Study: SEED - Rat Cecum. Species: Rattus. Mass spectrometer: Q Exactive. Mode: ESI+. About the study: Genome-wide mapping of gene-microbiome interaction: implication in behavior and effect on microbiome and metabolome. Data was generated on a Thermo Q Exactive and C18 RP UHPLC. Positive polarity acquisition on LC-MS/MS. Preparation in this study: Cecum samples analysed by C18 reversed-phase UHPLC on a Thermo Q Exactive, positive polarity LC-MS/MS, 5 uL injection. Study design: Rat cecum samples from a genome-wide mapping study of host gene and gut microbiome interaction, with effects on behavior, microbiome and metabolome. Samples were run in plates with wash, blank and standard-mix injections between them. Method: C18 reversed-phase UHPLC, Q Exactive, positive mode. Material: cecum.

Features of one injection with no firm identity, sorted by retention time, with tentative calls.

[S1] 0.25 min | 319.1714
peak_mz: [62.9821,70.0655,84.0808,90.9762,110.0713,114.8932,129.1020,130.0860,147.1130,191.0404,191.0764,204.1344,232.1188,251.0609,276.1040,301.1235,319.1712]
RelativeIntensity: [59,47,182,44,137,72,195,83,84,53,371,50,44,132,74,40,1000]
Low-mass fragments fit 110.0713 C5H8N3+, 84.0808 C5H10N+, 70.0655 C4H8N+.

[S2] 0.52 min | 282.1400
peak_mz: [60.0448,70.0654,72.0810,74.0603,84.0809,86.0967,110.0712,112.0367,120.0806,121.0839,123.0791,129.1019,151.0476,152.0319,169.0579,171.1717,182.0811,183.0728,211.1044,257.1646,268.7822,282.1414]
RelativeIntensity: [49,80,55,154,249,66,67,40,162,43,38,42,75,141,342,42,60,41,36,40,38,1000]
Low-mass fragments fit 110.0712 C5H8N3+, 74.0603 C3H8NO+, 72.0810 C4H10N+, 70.0654 C4H8N+, 60.0448 C2H6NO+.

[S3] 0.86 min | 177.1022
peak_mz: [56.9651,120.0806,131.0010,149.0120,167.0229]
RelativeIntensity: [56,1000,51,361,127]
Best ion formula, uncertain: C10H13N2O+.
Peak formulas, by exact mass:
120.0806 C8H10N+

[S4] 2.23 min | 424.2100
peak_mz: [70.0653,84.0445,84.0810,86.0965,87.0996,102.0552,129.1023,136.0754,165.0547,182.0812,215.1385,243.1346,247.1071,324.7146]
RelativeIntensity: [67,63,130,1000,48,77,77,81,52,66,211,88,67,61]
Low-mass fragments fit 136.0754 C8H10NO+, 129.1023 C6H13N2O+, 102.0552 C4H8NO2+, 86.0965 C5H12N+, 84.0810 C5H10N+, 84.0445 C4H6NO+, 70.0653 C4H8N+.

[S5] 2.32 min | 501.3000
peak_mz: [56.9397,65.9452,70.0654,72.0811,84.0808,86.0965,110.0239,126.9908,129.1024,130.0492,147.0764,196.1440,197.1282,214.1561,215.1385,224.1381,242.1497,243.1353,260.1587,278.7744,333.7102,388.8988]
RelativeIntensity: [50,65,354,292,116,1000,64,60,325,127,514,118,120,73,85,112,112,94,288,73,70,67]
Low-mass fragments fit 147.0764 C5H11N2O3+, 130.0492 C5H8NO3+, 129.1024 C6H13N2O+, 110.0239 C5H4NO2+, 86.0965 C5H12N+, 84.0808 C5H10N+, 72.0811 C4H10N+, 70.0654 C4H8N+.

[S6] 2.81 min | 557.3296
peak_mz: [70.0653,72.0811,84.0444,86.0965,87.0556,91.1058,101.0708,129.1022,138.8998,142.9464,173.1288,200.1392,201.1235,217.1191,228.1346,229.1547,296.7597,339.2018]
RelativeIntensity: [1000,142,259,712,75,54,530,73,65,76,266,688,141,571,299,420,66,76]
Low-mass fragments fit 173.1288 C8H17N2O2+, 129.1022 C6H13N2O+, 101.0708 C4H9N2O+, 87.0556 C3H7N2O+, 86.0965 C5H12N+, 84.0444 C4H6NO+, 72.0811 C4H10N+, 70.0653 C4H8N+.

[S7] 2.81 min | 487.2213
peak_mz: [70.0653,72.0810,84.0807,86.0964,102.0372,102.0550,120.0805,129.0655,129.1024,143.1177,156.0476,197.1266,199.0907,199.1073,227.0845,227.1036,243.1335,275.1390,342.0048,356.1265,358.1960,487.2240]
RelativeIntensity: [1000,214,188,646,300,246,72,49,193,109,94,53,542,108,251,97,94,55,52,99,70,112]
Low-mass fragments fit 143.1177 C7H15N2O+, 129.1024 C6H13N2O+, 120.0805 C8H10N+, 102.0550 C4H8NO2+, 86.0964 C5H12N+, 84.0807 C5H10N+, 72.0810 C4H10N+, 70.0653 C4H8N+.

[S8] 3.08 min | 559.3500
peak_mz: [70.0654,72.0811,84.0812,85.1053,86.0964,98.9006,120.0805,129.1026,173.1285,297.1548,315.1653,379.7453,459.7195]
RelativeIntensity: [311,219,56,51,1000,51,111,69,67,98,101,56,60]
Low-mass fragments fit 173.1285 C8H17N2O2+, 129.1026 C6H13N2O+, 120.0805 C8H10N+, 86.0964 C5H12N+, 84.0812 C5H10N+, 72.0811 C4H10N+, 70.0654 C4H8N+.

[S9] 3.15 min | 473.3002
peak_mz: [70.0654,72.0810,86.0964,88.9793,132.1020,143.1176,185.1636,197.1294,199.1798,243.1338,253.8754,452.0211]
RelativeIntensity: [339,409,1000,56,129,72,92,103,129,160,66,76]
Low-mass fragments fit 143.1176 C7H15N2O+, 132.1020 C6H14NO2+, 86.0964 C5H12N+, 72.0810 C4H10N+, 70.0654 C4H8N+.

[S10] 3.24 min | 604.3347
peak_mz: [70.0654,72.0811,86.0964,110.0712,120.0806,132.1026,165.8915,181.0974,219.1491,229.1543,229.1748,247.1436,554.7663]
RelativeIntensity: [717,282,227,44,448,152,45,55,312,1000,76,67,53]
C30H46N5O8+; most likely C30H45N5O8 as [M+H]+. No structure assigned.
Peak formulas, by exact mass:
247.1436 C14H19N2O2+
229.1543 C11H21N2O3+
219.1491 C13H19N2O+
181.0974 C9H13N2O2+
132.1026 C6H14NO2+
120.0806 C8H10N+
110.0712 C5H8N3+
86.0964 C5H12N+
72.0811 C4H10N+
70.0654 C4H8N+

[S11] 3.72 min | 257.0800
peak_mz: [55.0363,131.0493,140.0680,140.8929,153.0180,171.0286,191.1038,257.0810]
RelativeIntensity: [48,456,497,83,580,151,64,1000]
C15H13O4+; most likely C15H12O4 as [M+H]+. No structure assigned. A better scan would help confirm this.
Possible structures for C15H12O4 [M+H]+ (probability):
0.10 O=C1CC(=C2C=CCC=C2)Oc2cc(O)cc(O)c21 (in silico)
0.06 O=C1C=C(O)CC(=O)C1=C(O)C=Cc1ccccc1 (in silico)
0.84 something else
Peak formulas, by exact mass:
257.0810 precursor
153.0180 C7H5O4+
131.0493 C9H7O+
